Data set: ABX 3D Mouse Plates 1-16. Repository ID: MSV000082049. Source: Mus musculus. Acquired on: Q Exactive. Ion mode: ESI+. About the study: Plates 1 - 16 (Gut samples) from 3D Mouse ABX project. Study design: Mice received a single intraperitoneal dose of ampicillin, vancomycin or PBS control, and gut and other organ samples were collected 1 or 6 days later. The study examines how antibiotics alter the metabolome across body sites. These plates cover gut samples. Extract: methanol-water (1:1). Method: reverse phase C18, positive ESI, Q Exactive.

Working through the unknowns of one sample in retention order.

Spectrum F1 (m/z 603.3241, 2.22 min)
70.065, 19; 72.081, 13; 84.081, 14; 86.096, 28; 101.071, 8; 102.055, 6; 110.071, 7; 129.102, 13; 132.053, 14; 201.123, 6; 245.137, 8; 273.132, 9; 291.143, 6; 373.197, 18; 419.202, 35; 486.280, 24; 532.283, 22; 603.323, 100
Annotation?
Ion C26H44N8NaO7+, likely [M+Na]+ of C26H44N8O7; structure open. Likely class: Polypeptides. This ion alone may not settle the call.
Assigned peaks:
- 603.323: C26H44N8NaO7+ (precursor)
- 486.280: C22H37N7NaO4+
- 201.123: C9H17N2O3+
- 132.053: C5H7N3Na+
- 129.102: C6H13N2O+
- 110.071: C5H8N3+
- 102.055: C4H8NO2+
- 101.071: C4H9N2O+
- 86.096: C5H12N+
- 84.081: C5H10N+
- 72.081: C4H10N+
- 70.065: C4H8N+

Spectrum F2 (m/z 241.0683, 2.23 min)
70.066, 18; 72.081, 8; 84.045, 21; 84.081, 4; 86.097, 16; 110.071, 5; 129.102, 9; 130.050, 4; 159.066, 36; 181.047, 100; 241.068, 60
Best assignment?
Losses from the precursor: C2H4O2 to 181.047. Small ions: 110.071 C5H8N3+, 84.045 C4H6NO+, 70.066 C4H8N+.

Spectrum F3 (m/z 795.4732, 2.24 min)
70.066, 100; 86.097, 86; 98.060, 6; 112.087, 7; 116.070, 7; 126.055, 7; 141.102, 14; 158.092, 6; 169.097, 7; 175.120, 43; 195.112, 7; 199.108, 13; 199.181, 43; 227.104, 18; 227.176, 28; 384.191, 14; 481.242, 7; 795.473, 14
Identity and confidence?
Ion C36H63N10O10+, likely [2M+H]+ of C18H31N5O5; structure open. This ion alone may not settle the call.
Assigned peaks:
- 795.473: C36H63N10O10+ (precursor)
- 227.176: C12H23N2O2+
- 199.181: C11H23N2O+
- 199.108: C9H15N2O3+
- 195.112: C10H15N2O2+
- 175.120: C6H15N4O2+
- 169.097: C8H13N2O2+
- 158.092: C6H12N3O2+
- 141.102: C7H13N2O+
- 126.055: C6H8NO2+
- 116.070: C5H10NO2+
- 112.087: C5H10N3+
- 98.060: C5H8NO+
- 86.097: C5H12N+
- 70.066: C4H8N+

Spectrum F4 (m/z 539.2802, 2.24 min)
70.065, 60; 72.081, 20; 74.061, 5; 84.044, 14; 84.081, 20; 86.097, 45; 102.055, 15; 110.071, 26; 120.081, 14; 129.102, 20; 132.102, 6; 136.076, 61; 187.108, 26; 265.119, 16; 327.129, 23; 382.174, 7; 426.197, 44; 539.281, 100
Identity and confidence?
Best ion formula, uncertain: C24H39N6O8+. This ion alone may not settle the call.
Assigned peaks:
- 539.281: C24H39N6O8+ (precursor)
- 426.197: C18H28N5O7+
- 327.129: C13H19N4O6+
- 187.108: C8H15N2O3+
- 136.076: C8H10NO+
- 132.102: C6H14NO2+
- 129.102: C6H13N2O+
- 120.081: C8H10N+
- 110.071: C5H8N3+
- 102.055: C4H8NO2+
- 86.097: C5H12N+
- 84.081: C5H10N+
- 84.044: C4H6NO+
- 74.061: C3H8NO+
- 72.081: C4H10N+
- 70.065: C4H8N+

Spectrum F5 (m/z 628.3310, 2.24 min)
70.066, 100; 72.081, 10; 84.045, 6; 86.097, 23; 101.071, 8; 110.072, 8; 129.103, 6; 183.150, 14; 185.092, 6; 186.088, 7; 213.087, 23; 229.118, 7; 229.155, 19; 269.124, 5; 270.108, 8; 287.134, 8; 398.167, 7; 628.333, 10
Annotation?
Ion C27H46N7O10+, likely [M+H]+ of C27H45N7O10; structure open. Likely class: Polypeptides.
Assigned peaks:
- 628.333: C27H46N7O10+ (precursor)
- 398.167: C16H24N5O7+
- 287.134: C10H23O9+
- 270.108: C11H16N3O5+
- 229.155: C11H21N2O3+
- 229.118: C10H17N2O4+
- 213.087: C9H13N2O4+
- 186.088: C7H12N3O3+
- 185.092: C8H13N2O3+
- 183.150: C10H19N2O+
- 129.103: C6H13N2O+
- 110.072: C5H8N3+
- 101.071: C4H9N2O+
- 86.097: C5H12N+
- 84.045: C4H6NO+
- 72.081: C4H10N+
- 70.066: C4H8N+

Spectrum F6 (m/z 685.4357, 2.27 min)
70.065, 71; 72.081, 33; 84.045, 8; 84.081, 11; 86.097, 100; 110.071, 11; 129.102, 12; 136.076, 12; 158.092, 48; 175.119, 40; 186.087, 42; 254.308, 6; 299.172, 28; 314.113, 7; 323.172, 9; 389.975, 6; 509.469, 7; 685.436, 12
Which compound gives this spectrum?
Ion C30H57N10O8+, likely [M+H]+ of C30H56N10O8; structure open.
Assigned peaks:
- 685.436: C30H57N10O8+ (precursor)
- 314.113: C16H16N3O4+
- 186.087: C7H12N3O3+
- 175.119: C6H15N4O2+
- 158.092: C6H12N3O2+
- 136.076: C8H10NO+
- 129.102: C6H13N2O+
- 110.071: C5H8N3+
- 86.097: C5H12N+
- 84.081: C5H10N+
- 84.045: C4H6NO+
- 72.081: C4H10N+
- 70.065: C4H8N+

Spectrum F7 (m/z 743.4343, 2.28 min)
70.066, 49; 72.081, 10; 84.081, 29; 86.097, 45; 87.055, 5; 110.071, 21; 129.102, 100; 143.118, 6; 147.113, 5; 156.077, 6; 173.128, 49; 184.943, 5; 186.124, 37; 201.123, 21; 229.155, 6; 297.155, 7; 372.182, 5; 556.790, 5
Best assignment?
Small ions: 156.077 C6H10N3O2+, 129.102 C6H13N2O+, 110.071 C5H8N3+, 86.097 C5H12N+, 84.081 C5H10N+, 72.081 C4H10N+, 70.066 C4H8N+.

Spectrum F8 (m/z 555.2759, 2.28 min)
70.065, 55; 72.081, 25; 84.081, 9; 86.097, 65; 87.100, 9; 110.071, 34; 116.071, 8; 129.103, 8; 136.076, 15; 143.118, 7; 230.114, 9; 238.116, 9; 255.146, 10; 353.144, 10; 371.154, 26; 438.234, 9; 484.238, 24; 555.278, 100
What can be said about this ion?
Best ion formula, uncertain: C24H39N6O9+. This ion alone may not settle the call.
Assigned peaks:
- 555.278: C24H39N6O9+ (precursor)
- 438.234: C20H32N5O6+
- 371.154: C10H23N6O9+
- 255.146: C11H19N4O3+
- 230.114: C9H16N3O4+
- 143.118: C7H15N2O+
- 136.076: C8H10NO+
- 129.103: C6H13N2O+
- 116.071: C5H10NO2+
- 110.071: C5H8N3+
- 86.097: C5H12N+
- 84.081: C5H10N+
- 72.081: C4H10N+
- 70.065: C4H8N+
